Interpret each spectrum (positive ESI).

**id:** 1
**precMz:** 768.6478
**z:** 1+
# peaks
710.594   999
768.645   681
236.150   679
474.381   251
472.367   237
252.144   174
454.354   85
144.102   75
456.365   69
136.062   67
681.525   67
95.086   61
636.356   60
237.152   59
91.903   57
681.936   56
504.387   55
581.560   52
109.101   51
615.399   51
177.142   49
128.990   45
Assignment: By mass alone: 109.101 C8H13+, 95.086 C7H11+. Retention time: 10.5 min.

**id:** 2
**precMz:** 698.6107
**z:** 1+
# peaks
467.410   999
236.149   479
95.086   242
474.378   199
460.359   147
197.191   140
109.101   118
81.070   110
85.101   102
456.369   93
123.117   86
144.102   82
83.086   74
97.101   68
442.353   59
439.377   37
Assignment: By mass alone: 123.117 C9H15+, 109.101 C8H13+, 97.101 C7H13+, 95.086 C7H11+, 85.101 C6H13+, 83.086 C6H11+, 81.070 C6H9+. Retention time: 10.5 min.

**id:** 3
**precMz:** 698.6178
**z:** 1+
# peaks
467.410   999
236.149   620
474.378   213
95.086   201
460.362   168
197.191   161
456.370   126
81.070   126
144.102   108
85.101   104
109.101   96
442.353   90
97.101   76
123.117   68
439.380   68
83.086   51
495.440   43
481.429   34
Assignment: By mass alone: 123.117 C9H15+, 109.101 C8H13+, 97.101 C7H13+, 95.086 C7H11+, 85.101 C6H13+, 83.086 C6H11+, 81.070 C6H9+. Retention time: 10.5 min.

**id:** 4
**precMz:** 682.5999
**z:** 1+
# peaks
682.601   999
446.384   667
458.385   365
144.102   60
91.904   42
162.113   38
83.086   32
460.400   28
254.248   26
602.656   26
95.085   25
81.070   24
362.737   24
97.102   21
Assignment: Formula candidates: C41H80NO6+ 0.87. If C41H80NO6+: assigned ions: 460.400 C26H54NO5+, 458.385 C26H52NO5+, 446.384 C25H52NO5+, 162.113 C7H16NO3+, 83.086 C6H11+. Retention time: 10.5 min.

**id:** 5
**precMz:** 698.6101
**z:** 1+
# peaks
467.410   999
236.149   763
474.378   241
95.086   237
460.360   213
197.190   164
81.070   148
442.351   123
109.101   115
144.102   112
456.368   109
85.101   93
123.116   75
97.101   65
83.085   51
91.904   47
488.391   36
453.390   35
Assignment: By mass alone: 109.101 C8H13+, 97.101 C7H13+, 95.086 C7H11+, 85.101 C6H13+, 83.085 C6H11+, 81.070 C6H9+. Retention time: 10.5 min.

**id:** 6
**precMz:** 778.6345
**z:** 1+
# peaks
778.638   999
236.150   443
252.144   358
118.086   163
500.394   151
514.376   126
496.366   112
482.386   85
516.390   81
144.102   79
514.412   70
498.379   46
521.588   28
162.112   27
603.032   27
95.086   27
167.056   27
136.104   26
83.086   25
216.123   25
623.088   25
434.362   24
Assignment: By mass alone: 118.086 C5H12NO2+, 95.086 C7H11+, 83.086 C6H11+. Retention time: 10.5 min.

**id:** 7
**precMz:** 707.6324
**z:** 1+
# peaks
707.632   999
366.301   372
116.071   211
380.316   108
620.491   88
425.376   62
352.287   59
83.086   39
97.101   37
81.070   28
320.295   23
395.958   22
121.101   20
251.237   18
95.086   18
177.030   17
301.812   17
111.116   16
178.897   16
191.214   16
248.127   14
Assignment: By mass alone: 121.101 C9H13+, 116.071 C5H10NO2+, 97.101 C7H13+, 83.086 C6H11+, 81.070 C6H9+. Formula candidates: C43H83N2O5+ 0.09. Retention time: 10.5 min.

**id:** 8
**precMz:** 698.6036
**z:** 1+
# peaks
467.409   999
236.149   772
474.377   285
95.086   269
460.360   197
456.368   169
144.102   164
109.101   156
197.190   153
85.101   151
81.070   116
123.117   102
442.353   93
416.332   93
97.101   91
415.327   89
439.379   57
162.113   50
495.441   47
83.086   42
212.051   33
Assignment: By mass alone: 123.117 C9H15+, 109.101 C8H13+, 97.101 C7H13+, 95.086 C7H11+, 85.101 C6H13+, 81.070 C6H9+. Retention time: 10.5 min.

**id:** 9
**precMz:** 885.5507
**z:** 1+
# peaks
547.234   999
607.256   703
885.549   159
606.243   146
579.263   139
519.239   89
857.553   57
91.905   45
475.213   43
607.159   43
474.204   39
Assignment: [M+H]+ of C55H72N4O6; a weak lead is Pheophytin-b, C=Cc1c(C)c2cc3nc(c4c5[nH]c(cc6nc(cc1[nH]2)C(C=O)=C6CC)c(C)c5C(=O)C4C(=O)OC)C(CCC(=O)OCC=C(C)CCCC(C)CCCC(C)CCCC(C)C)C3C or something close to it. Class: Tetrapyrroles and derivatives. Retention time: 10.6 min.
Annotated peaks: m/z 885.549 C55H73N4O6+ (precursor); m/z 607.256 C35H35N4O6+; m/z 579.263 C34H35N4O5+; m/z 547.234 C33H31N4O4+; m/z 519.239 C32H31N4O3+
Structure candidates for C55H72N4O6 [M+H]+, most likely first: Pheophytin-b, C=Cc1c(C)c2cc3nc(c4c5[nH]c(cc6nc(cc1[nH]2)C(C=O)=C6CC)c(C)c5C(=O)C4C(=O)OC)C(CCC(=O)OCC=C(C)CCCC(C)CCCC(C)CCCC(C)C)C3C (38%); something else (62%)

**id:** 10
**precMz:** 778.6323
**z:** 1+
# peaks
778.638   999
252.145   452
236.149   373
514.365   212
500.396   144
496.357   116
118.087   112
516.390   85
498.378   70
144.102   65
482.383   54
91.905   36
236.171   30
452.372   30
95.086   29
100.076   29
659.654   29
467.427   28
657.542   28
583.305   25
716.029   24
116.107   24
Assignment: By mass alone: 118.087 C5H12NO2+, 95.086 C7H11+. Retention time: 10.6 min.

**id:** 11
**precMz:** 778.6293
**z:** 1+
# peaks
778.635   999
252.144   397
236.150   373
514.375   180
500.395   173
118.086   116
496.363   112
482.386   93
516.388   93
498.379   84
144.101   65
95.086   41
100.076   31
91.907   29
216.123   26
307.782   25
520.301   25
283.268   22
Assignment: By mass alone: 118.086 C5H12NO2+, 95.086 C7H11+. Retention time: 10.6 min.

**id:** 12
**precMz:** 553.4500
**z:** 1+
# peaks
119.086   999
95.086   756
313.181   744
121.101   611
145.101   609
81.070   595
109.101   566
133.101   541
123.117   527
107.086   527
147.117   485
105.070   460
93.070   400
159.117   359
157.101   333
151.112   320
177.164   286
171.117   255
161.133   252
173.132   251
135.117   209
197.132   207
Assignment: By mass alone: 171.117 C13H15+, 161.133 C12H17+, 159.117 C12H15+, 157.101 C12H13+, 147.117 C11H15+, 145.101 C11H13+, 135.117 C10H15+, 133.101 C10H13+, 123.117 C9H15+, 121.101 C9H13+, 119.086 C9H11+, 109.101 C8H13+, 107.086 C8H11+, 105.070 C8H9+, 95.086 C7H11+, 93.070 C7H9+, 81.070 C6H9+. Retention time: 10.6 min.

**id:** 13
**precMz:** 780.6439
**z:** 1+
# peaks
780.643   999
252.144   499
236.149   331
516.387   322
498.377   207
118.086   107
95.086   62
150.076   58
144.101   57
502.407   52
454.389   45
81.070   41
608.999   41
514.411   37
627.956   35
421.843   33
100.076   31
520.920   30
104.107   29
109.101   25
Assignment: By mass alone: 118.086 C5H12NO2+, 104.107 C5H14NO+, 95.086 C7H11+, 81.070 C6H9+. Retention time: 10.6 min.

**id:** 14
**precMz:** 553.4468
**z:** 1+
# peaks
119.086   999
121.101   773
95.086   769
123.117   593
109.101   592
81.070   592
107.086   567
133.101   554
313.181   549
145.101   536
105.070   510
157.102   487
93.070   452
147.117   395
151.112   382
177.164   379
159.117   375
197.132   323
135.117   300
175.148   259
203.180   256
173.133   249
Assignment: Formula candidates: C33H61O6+ 0.63. Top candidate: [M+H]+ of C33H60O6. If C33H61O6+: peaks explained: 203.180 C15H23+, 197.132 C15H17+, 177.164 C13H21+, 175.148 C13H19+, 173.133 C13H17+, 159.117 C12H15+, 157.102 C12H13+, 151.112 C10H15O+, 147.117 C11H15+, 145.101 C11H13+, 135.117 C10H15+, 133.101 C10H13+, 123.117 C9H15+, 121.101 C9H13+, 119.086 C9H11+, 109.101 C8H13+, 107.086 C8H11+, 105.070 C8H9+, 95.086 C7H11+, 93.070 C7H9+, 81.070 C6H9+. Retention time: 10.6 min.

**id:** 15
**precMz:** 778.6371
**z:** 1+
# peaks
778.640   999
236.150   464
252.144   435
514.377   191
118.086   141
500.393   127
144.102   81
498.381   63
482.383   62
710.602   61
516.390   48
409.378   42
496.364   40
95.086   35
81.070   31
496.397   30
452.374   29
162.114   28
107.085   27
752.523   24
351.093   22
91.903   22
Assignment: By mass alone: 118.086 C5H12NO2+, 107.085 C8H11+, 95.086 C7H11+, 81.070 C6H9+. Retention time: 10.6 min.

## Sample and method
Mass spectrometer: Q Exactive
Study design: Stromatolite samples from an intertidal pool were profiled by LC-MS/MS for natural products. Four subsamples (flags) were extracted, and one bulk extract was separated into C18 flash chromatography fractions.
Run type: blank
Dataset: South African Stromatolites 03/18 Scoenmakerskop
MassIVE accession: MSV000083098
